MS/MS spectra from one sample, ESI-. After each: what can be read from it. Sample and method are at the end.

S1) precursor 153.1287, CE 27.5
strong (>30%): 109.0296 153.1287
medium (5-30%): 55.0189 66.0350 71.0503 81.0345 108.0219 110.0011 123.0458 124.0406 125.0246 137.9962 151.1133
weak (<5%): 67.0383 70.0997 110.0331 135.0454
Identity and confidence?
Ion C10H17O-, likely [M-H]- of C10H18O; structure open. Much of the strong signal is not assigned to this ion.

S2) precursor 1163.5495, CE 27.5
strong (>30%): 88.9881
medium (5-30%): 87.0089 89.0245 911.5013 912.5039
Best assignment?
Ion formula probably C55H87O26-. Estimated probability 0.88.
Peaks:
- 87.0089 C3H3O3-
- 88.9881 C2HO4-
- 89.0245 C3H5O3-
- 911.5013 C47H75O17-

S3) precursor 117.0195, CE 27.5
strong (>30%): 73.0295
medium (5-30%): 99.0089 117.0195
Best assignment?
[M-H]- of C4H6O4, probably Succinic acid, O=C(O)CCC(=O)O. Estimated probability 0.77.
Peaks:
- 73.0295 C3H5O2- loss of CO2
- 99.0089 C4H3O3- loss of H2O
- 117.0195 C4H5O4- precursor
Structure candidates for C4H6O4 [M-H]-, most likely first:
- Succinic acid, O=C(O)CCC(=O)O 0.77
- not listed 0.23

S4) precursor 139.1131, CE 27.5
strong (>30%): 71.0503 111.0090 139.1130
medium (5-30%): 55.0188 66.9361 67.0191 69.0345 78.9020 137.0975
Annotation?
Ion formula probably C9H15O-. Estimated probability 0.85.
Peaks:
- 55.0188 C3H3O- loss of C6H12
- 67.0191 C4H3O- loss of C5H12
- 69.0345 C4H5O- loss of C5H10
- 71.0503 C4H7O- loss of C5H8
- 139.1130 C9H15O- precursor

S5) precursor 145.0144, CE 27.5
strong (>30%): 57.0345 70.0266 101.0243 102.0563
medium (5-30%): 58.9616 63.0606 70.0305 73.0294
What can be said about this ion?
Precursor loses CO2 to 101.0243. Fragments with one fitting formula: 101.0243 C4H5O3-, 73.0294 C3H5O2-, 57.0345 C3H5O-.

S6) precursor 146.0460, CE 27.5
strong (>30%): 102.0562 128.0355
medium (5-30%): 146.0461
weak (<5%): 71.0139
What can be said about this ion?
[M-H]- of C5H9NO4, probably glutamic acid, NC(CCC(=O)O)C(=O)O. Class: Carboxylic acids and derivatives. Estimated probability 0.86.
Peaks:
- 71.0139 C3H3O2- loss of C2H5NO2
- 102.0562 C4H8NO2- loss of CO2
- 128.0355 C5H6NO3- loss of H2O
- 146.0461 C5H8NO4- precursor
Structure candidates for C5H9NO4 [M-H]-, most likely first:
- glutamic acid, NC(CCC(=O)O)C(=O)O 0.86
- not listed 0.14

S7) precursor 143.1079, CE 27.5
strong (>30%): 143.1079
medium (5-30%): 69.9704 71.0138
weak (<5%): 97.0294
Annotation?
Ion C8H15O2-, likely [M-H]- of C8H16O2; structure open.

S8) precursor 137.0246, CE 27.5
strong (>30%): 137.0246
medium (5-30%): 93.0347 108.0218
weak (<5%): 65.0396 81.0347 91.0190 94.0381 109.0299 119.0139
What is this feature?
[M-H]- of C7H6O3; a weak lead is 3,4-Dihydroxybenzaldehyde, O=Cc1ccc(O)c(O)c1 or something close to it. Class: Organooxygen compounds. Estimated probability 0.57.
Peaks:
- 65.0396 C5H5- loss of C2O3
- 81.0347 C5H5O- loss of C2O2
- 93.0347 C6H5O- loss of CO2
- 108.0218 C6H4O2-•
- 109.0299 C6H5O2- loss of CO
- 137.0246 C7H5O3- precursor
Structure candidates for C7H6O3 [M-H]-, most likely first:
- 3,4-Dihydroxybenzaldehyde, O=Cc1ccc(O)c(O)c1 0.38
- 4,5-dihydroxycyclohepta-2,4,6-trien-1-one, O=c1ccc(O)c(O)cc1 0.07
- 2,3-Dihydroxybenzaldehyde, O=Cc1cccc(O)c1O 0.07
- 3,4-dihydroxycyclohepta-2,4,6-trien-1-one, O=c1cccc(O)c(O)c1 0.06
- 3H-1,2-benzodioxol-7-ol, Oc1cccc2c1OOC2 0.04
- not listed 0.38

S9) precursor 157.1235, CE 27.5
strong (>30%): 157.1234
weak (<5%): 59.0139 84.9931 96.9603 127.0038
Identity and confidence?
Ion C9H17O2-, likely [M-H]- of C9H18O2; structure open.

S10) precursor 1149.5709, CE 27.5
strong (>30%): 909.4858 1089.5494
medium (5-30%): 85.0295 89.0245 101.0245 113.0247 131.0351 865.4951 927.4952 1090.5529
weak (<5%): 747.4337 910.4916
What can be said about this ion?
Ion formula probably C55H89O25-. Estimated probability 0.88.
Peaks:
- 85.0295 C4H5O2-
- 89.0245 C3H5O3-
- 101.0245 C4H5O3-
- 113.0247 C5H5O3-
- 131.0351 C5H7O4-
- 747.4337 C41H63O12-
- 865.4951 C46H73O15-
- 909.4858 C47H73O17-
- 927.4952 C47H75O18-
- 1089.5494 C53H85O23- loss of C2H4O2

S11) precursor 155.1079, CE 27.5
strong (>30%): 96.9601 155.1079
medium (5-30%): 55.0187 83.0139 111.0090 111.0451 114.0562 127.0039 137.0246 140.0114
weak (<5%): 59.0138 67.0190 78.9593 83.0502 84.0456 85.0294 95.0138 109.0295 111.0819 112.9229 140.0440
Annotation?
Ion formula probably C9H15O2-. The call may need more than this one scan.

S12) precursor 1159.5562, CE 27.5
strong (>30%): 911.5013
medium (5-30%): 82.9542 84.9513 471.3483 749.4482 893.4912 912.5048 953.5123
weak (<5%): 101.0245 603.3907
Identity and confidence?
Ion formula probably C56H87O25-. Estimated probability 0.51.
Peaks:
- 101.0245 C4H5O3-
- 471.3483 C30H47O4-
- 749.4482 C41H65O12-
- 893.4912 C47H73O16-
- 911.5013 C47H75O17-
- 953.5123 C49H77O18-

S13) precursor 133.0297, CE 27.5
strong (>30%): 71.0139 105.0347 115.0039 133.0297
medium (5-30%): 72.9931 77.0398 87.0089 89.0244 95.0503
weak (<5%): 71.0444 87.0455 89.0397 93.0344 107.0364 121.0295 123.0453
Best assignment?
Ion C8H5O2-, likely [M-H]- of C8H6O2; structure open.

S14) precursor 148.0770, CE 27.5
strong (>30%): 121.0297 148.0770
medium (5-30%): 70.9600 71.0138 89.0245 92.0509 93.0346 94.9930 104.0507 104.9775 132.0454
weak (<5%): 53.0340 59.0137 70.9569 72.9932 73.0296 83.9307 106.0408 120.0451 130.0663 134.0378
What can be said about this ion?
Ion formula probably C9H10NO-. Much of the strong signal is not assigned to this ion.

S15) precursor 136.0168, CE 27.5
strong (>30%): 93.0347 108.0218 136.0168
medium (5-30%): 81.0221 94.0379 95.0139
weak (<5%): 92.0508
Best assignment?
Precursor loses CO to 108.0218. Fragments with one fitting formula: 95.0139 C5H3O2-.

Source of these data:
Organism listed for the study: Ilex latifolia
Mass spectrometer: Q Exactive
Dataset: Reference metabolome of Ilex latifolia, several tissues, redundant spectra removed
